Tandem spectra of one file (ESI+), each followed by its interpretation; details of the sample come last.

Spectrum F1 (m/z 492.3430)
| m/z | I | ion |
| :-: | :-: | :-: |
| 155.0087 | 10 | C3H8O5P+ |
| 320.3293 | 100 | C22H42N+ |
| 321.3327 | 20 |  |
| 338.3396 | 26 | C22H44NO+ |
| 339.3405 | 6 |  |
| 418.3073 | 7 | C22H45NO4P+ |
Annotation: Probably LPE O-20:2, C25H50NO6P, as [M+H]+. Confidence 0.88. It comes off at 7.7 min.

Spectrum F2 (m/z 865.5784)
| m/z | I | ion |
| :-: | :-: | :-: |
| 135.1219 | 5 |  |
| 184.0711 | 24 |  |
| 185.0754 | 7 |  |
| 264.2654 | 19 |  |
| 265.2544 | 12 |  |
| 272.1746 | 5 |  |
| 282.2669 | 6 |  |
| 411.3189 | 5 | C21H48O5P+ |
| 520.5239 | 8 |  |
| 521.5087 | 18 |  |
| 601.3932 | 5 | C32H57O10+ |
| 601.5193 | 12 |  |
| 602.5148 | 11 |  |
| 603.5325 | 100 | C39H71O4+ |
| 604.5366 | 38 |  |
| 605.5477 | 61 | C39H73O4+ |
| 606.5530 | 26 |  |
| 844.6093 | 6 |  |
Annotation: Ion C45H86O13P+, likely [M+H]+ of C45H85O13P; structure open. Class: Glycerophospholipids. Confidence 0.81. It comes off at 7.8 min.
Chance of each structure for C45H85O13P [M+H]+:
CCCCCCCCC=CCCCCCCCC(=O)OCC(COP(=O)(O)OCC(O)C(O)C(O)C(O)CO)OC(=O)CCCCCCCC=CCCCCCCCC, p=0.05
something else, p=0.95

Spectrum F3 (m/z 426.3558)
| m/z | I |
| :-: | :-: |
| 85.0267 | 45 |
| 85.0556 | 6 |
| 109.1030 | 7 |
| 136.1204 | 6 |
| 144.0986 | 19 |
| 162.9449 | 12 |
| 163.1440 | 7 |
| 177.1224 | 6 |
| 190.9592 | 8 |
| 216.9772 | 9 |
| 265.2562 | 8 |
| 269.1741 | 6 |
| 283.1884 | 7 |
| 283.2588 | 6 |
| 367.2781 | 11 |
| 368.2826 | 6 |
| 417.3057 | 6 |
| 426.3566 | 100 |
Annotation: Ion formula C25H48NO4+; adduct and structure open. It comes off at 7.7 min.

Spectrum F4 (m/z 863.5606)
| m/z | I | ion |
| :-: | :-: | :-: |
| 137.1314 | 9 | C10H17+ |
| 184.0710 | 6 |  |
| 185.0709 | 4 |  |
| 245.2269 | 7 |  |
| 265.2565 | 6 |  |
| 267.2660 | 6 | C18H35O+ |
| 279.1856 | 5 |  |
| 388.2997 | 5 |  |
| 410.3201 | 4 |  |
| 492.3487 | 6 |  |
| 520.5046 | 8 |  |
| 601.5154 | 21 | C39H69O4+ |
| 602.5154 | 8 |  |
| 603.5308 | 100 | C39H71O4+ |
| 604.5383 | 38 | C39H72O4+• |
| 605.5460 | 47 | C39H73O4+ |
| 606.5555 | 15 |  |
| 607.5587 | 5 |  |
Annotation: Ion C45H84O13P+, likely [M+H]+ of C45H83O13P; structure open. Class: Glycerophospholipids. Confidence 0.75. It comes off at 7.7 min.

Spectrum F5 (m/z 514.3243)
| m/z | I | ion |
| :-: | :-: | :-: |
| 123.0716 | 12 |  |
| 150.1361 | 8 |  |
| 164.0046 | 12 |  |
| 176.9918 | 34 | C3H7NaO5P+ |
| 183.0193 | 9 |  |
| 184.0673 | 18 |  |
| 194.9995 | 13 |  |
| 246.9962 | 9 |  |
| 317.1465 | 9 | C13H27NaO5P+ |
| 336.1084 | 9 |  |
| 341.2925 | 8 |  |
| 391.3141 | 13 | C23H44NaO3+ |
| 440.1797 | 8 |  |
| 453.2697 | 13 | C23H43NaO5P+ |
| 453.3011 | 9 |  |
| 455.3036 | 9 |  |
| 471.2814 | 100 | C23H45NaO6P+ |
| 514.3239 | 17 | C25H50NNaO6P+ precursor |
Annotation: Tentatively the lipid LPE O-20:2 (C25H50NO6P, [M+Na]+). Confidence 0.58. It comes off at 7.7 min.

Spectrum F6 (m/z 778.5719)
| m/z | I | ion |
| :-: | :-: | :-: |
| 184.0728 | 100 |  |
| 185.0760 | 8 |  |
| 186.0728 | 5 |  |
| 339.2866 | 5 | C21H39O3+ |
| 361.2757 | 8 |  |
| 385.2711 | 8 | C25H37O3+ |
| 387.2879 | 10 | C25H39O3+ |
| 389.3040 | 11 | C25H41O3+ |
| 591.5259 | 5 |  |
| 639.5668 | 5 | C43H75O3+ |
| 774.6299 | 4 |  |
Annotation: Ion formula probably C45H81NO7P+. Class: Glycerophospholipids. Confidence 0.88. It comes off at 7.9 min.

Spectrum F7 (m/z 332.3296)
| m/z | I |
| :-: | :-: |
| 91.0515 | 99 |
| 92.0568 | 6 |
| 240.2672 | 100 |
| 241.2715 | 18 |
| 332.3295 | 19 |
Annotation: Ion formula C23H42N+; adduct and structure open. This scan alone may not settle the call. It comes off at 7.7 min.

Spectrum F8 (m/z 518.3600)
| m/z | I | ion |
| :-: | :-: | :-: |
| 97.1002 | 6 | C7H13+ |
| 98.9801 | 7 |  |
| 107.0809 | 4 |  |
| 155.0100 | 12 | C3H8O5P+ |
| 177.1580 | 4 |  |
| 236.2339 | 5 | C16H30N+ |
| 346.3435 | 100 | C24H44N+ |
| 347.3481 | 16 |  |
| 364.3566 | 43 | C24H46NO+ |
| 365.3597 | 15 |  |
| 444.3206 | 14 | C24H47NO4P+ |
| 500.3490 | 11 | C27H51NO5P+ |
| 518.3586 | 7 | C27H53NO6P+ precursor |
Annotation: Ion C27H53NO6P+, likely [M+H]+ of C27H52NO6P; structure open. Confidence 0.89. It comes off at 7.9 min.

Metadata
Organism or sample type: Homo sapiens
MS platform: maXis
Preparation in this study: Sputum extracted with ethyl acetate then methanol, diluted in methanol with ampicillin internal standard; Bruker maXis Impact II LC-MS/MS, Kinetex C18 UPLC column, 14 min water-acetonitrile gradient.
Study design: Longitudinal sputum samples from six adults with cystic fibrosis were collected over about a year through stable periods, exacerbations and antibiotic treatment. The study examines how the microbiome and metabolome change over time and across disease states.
Clinical group: cystic fibrosis
Material: sputum
Method: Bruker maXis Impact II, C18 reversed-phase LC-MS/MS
Extract: ethyl acetate and methanol
Data set: Longitudinal CF Sputum Samples
